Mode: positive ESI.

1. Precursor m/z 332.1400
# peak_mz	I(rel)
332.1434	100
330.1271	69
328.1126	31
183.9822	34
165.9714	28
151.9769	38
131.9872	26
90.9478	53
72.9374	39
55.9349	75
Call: Likely iron adduct ion: FeC14H27N3ONa+. tR 7.3 min.

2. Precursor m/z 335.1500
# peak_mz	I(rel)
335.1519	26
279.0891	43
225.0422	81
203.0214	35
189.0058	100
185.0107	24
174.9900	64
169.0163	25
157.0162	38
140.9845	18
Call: Likely nickel adduct ion: NiC16H27N3O+. tR 7.3 min.

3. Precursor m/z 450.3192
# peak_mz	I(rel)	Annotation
450.3198	100	C24H45NNaO5+ precursor
403.3203	7
360.3247	50	C22H43NNaO+ (C2H2O4 lost)
155.0103	6
153.0554	15	C8H9O3+
104.1084	6
57.0453	6
Call: Ion formula probably C24H45NNaO5+. This scan alone may not settle the call. tR 7.4 min.

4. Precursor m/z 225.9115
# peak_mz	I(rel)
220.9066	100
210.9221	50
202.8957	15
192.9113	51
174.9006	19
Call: Reads as inorganic or metal-containing ion. tR 7.4 min.

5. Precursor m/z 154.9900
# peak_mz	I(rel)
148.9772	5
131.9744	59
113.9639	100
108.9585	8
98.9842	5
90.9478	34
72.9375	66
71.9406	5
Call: Reads as inorganic or metal-containing ion. tR 7.4 min.

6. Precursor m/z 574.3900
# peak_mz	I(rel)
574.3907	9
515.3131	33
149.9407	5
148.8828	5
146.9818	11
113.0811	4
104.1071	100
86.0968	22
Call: By mass alone: 104.1071 C5H14NO+, 86.0968 C5H12N+. Often a marker: 104.1071 (choline), 86.0968 (leucine or isoleucine immonium); isomers are possible. tR 7.4 min.

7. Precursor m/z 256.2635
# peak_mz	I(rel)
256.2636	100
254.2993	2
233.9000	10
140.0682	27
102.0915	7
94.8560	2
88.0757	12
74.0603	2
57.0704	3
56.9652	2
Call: C16H34NO+; most likely C16H33NO as [M+H]+. No structure assigned. tR 7.4 min.

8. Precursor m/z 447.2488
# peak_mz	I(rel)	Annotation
447.2487	59	C20H41NaO7P+ precursor
353.2672	4	C19H38NaO4+ (CH3O3P lost)
313.2754	16	C19H37O3+
183.0419	100
155.0106	72
134.9820	27	CH5NaO4P+
98.9842	25
71.0862	4	C5H11+
57.0704	4	C4H9+
Call: Tentatively CCCCCCCCCCCCCCCC(=O)OCC(O)COP(=O)(O)OC or a related isomer (C20H41O7P, [M+Na]+). tR 7.5 min.
Candidates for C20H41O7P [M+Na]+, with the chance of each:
- CCCCCCCCCCCCCCCC(=O)OCC(O)COP(=O)(O)OC 61%
- CCCCCCCCCCCCCCC(=O)OCC(COP(=O)(O)OC)OC (in silico) 3%
- something else 36%

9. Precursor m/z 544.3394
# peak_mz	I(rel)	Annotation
184.0736	100	C5H15NO4P+
125.0000	8	C2H6O4P+
104.1071	47	C5H14NO+
86.0966	18	C5H12N+
Call: A weak lead: LPC 20:4, C28H50NO7P, [M+H]+. tR 7.5 min.

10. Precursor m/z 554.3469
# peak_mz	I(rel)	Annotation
535.3946	7
369.3375	64	C23H45O3+
185.0774	29
184.0734	100	C5H15NO4P+
155.0105	34	C3H8O5P+
106.0502	13	C3H8NO3+
105.1105	26
104.1071	97	C5H14NO+
88.0395	42	C3H6NO2+
86.0967	28	C5H12N+
Call: A weak lead: LPS 20:0, C26H52NO9P, [M+H]+. tR 7.5 min.

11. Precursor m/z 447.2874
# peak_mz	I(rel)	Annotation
313.2746	9	C19H37O3+
183.0420	100	C5H12O5P+
155.0106	88	C3H8O5P+
134.9819	14
98.9843	40	H4O4P+
Call: Ion formula probably C23H44O6P+. Another ion of the same compound would help confirm this. tR 7.5 min.

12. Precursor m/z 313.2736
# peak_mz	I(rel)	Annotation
313.2736	100	C19H37O3+ precursor
191.0010	15
109.1014	12	C8H13+
95.0858	26	C7H11+
85.1014	27	C6H13+
83.0858	17	C6H11+
81.0702	16	C6H9+
71.0859	48	C5H11+
57.0705	55	C4H9+
57.0340	16	C3H5O+
Call: Probably MG 16:0, C19H38O4, as [M+H-H2O]+. tR 7.5 min.

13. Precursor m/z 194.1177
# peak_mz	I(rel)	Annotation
194.1179	100	C11H16NO2+ precursor
135.0442	62	C8H7O2+ (C3H9N lost)
107.0492	4	C7H7O+ (C4H9NO lost)
58.0657	18	C3H8N+
Call: [M]+ of C11H16NO2; best candidate, uncertain: (4-carboxyphenyl)methyl-trimethylazanium, C[N+](C)(C)Cc1ccc(C(=O)O)cc1. tR 7.5 min.
Candidates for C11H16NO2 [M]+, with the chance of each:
- (4-carboxyphenyl)methyl-trimethylazanium, C[N+](C)(C)Cc1ccc(C(=O)O)cc1 57%
- (3-carboxyphenyl)methyl-trimethylazanium, C[N+](C)(C)Cc1cccc(C(=O)O)c1 6%
- something else 37%

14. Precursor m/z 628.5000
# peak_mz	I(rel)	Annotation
537.9804	6
415.2569	12
177.1120	11	C8H17O4+
133.0863	68	C6H13O3+
104.1074	5
89.0599	100	C4H9O2+
87.0444	6	C4H7O2+
70.0651	5
50.9878	4
Call: Tentatively CCCCCCCCCCCCCCOCCOCCOCCOCCOCCOCCOCCOCCOCCO or a related isomer (C32H66O10, [M+NH4]+). tR 7.6 min.
Candidates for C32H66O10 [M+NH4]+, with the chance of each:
- CCCCCCCCCCCCCCOCCOCCOCCOCCOCCOCCOCCOCCOCCO 66%
- something else 34%

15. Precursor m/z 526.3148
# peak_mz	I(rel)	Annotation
421.2715	12	C21H42O6P+
341.3058	100	C21H41O3+
184.0738	19	C5H15NO4P+
155.0107	35	C3H8O5P+
106.0500	40	C3H8NO3+
104.1072	15	C5H14NO+
98.9844	13	H4O4P+
88.0395	65	C3H6NO2+
71.0859	14	C5H11+
57.0704	15	C4H9+
Call: A weak lead: LPS 18:0, C24H48NO9P, [M+H]+. tR 7.6 min.

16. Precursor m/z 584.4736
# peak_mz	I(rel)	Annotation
371.2271	21	C16H35O9+
177.1124	20	C8H17O4+
133.0863	55	C6H13O3+
89.0599	100	C4H9O2+
Call: Tentatively CCCCCCCCCCCCCCOCCOCCOCCOCCOCCOCCOCCOCCO or a related isomer (C30H62O9, [M+NH4]+). Class: Organooxygen compounds. tR 7.6 min.
Candidates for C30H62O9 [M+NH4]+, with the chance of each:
- CCCCCCCCCCCCCCOCCOCCOCCOCCOCCOCCOCCOCCO 60%
- something else 40%

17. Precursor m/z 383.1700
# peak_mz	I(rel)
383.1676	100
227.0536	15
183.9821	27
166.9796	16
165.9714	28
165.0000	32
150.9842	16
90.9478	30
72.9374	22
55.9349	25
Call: Likely iron adduct ion: FeC13H33N3O6+. This scan alone may not settle the call. tR 7.6 min.

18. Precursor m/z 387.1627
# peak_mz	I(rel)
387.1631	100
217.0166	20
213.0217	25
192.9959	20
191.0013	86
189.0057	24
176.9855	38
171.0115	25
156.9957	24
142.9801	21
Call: Likely calcium adduct ion: CaC16H31N2O4S+. tR 7.6 min.

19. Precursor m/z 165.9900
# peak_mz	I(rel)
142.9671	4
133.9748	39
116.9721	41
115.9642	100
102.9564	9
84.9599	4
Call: Reads as inorganic or metal-containing ion. tR 7.6 min.

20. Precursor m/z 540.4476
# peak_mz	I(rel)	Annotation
355.3221	4
327.2018	24	C14H31O8+
177.1126	14
133.0861	57
89.0599	100
Call: Tentatively CCCCCCCCCCCCCCOCCOCCOCCOCCOCCOCCOCCO or a related isomer (C28H58O8, [M+NH4]+). tR 7.6 min.
Candidates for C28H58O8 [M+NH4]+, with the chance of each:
- CCCCCCCCCCCCCCOCCOCCOCCOCCOCCOCCOCCO 60%
- something else 40%

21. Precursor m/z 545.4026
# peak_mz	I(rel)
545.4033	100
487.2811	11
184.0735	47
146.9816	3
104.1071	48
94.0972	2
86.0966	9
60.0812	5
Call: By mass alone: 104.1071 C5H14NO+, 86.0966 C5H12N+, 60.0812 C3H10N+. Often a marker: 104.1071 (choline); isomers are possible. tR 7.6 min.

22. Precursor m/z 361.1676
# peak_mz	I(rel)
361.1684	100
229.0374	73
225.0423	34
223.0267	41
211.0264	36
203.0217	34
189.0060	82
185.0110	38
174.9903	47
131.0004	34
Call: Reads as metal adduct ion. tR 7.7 min.

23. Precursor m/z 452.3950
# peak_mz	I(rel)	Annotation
240.1529	6
239.1502	59	C10H23O6+
133.0860	61
111.9647	5
89.0599	100
Call: Likely CCCCCCCCCCCCCCOCCOCCOCCOCCOCCO or a close isomer (C24H50O6, [M+NH4]+). tR 7.7 min.
Candidates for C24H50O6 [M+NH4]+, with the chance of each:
- CCCCCCCCCCCCCCOCCOCCOCCOCCOCCO 74%
- something else 26%

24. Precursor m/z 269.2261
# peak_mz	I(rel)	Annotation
269.2272	100	C20H29+ precursor
185.1326	13	C14H17+ (C6H12 lost)
171.1174	14	C13H15+ (C7H14 lost)
157.1013	12	C12H13+
56.0033	5
Call: Ion formula probably C20H29+. tR 7.7 min.

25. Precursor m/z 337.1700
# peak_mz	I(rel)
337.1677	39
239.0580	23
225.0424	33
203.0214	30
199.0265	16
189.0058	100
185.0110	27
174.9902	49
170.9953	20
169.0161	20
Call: Likely nickel adduct ion: NiC15H35O2S+. tR 7.7 min.

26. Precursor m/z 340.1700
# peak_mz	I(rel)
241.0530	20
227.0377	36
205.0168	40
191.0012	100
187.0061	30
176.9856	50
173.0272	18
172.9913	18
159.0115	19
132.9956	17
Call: Unknown. tR 7.8 min.

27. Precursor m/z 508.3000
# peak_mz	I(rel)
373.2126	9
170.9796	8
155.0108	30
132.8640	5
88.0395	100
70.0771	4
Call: Ranked ion formulas (unconfirmed): C22H48NNaO8P+ (83% of fragment height). By mass alone: 88.0395 C3H6NO2+. tR 7.8 min.

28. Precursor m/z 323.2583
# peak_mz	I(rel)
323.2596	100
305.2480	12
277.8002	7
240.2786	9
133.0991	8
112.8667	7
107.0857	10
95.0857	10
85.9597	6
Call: The ion is C20H35O3+. tR 7.8 min.

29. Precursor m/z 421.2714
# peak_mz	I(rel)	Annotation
406.7531	4
400.8633	5
203.2482	5
183.0422	92	C5H12O5P+
169.0262	35	C4H10O5P+
155.0107	100	C3H8O5P+
112.9999	21	CH6O4P+
98.9844	32	H4O4P+
57.0705	5	C4H9+
Call: Ion formula probably C21H42O6P+. tR 7.8 min.

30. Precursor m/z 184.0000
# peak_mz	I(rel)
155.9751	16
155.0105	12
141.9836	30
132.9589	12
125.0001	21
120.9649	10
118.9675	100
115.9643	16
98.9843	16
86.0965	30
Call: Reads as inorganic or metal-containing ion. tR 7.9 min.

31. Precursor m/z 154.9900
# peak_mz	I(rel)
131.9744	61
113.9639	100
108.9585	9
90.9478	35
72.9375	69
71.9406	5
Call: Reads as inorganic or metal-containing ion. tR 7.9 min.

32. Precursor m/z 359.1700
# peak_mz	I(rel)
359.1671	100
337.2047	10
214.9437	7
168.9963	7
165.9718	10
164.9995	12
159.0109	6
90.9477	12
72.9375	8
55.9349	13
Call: Likely iron adduct ion: FeC17H35O2S+. This scan alone may not settle the call. tR 7.9 min.

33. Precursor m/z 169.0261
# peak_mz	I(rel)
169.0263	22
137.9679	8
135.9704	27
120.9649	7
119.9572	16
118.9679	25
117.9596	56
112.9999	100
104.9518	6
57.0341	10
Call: The ion is C4H10O5P+. This scan alone may not settle the call. Much of the strong signal is not assigned to this ion. tR 7.9 min.

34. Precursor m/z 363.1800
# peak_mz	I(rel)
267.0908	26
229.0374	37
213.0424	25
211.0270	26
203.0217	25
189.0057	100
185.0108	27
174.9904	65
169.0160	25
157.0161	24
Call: Reads as metal adduct ion. tR 8.0 min.

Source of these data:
Species: Mus musculus
Instrument: Q Exactive
This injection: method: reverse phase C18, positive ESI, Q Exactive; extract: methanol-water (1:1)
Dataset: ABX 3D Mouse Plates 1-16
Keywords: 3DMouse
Accession: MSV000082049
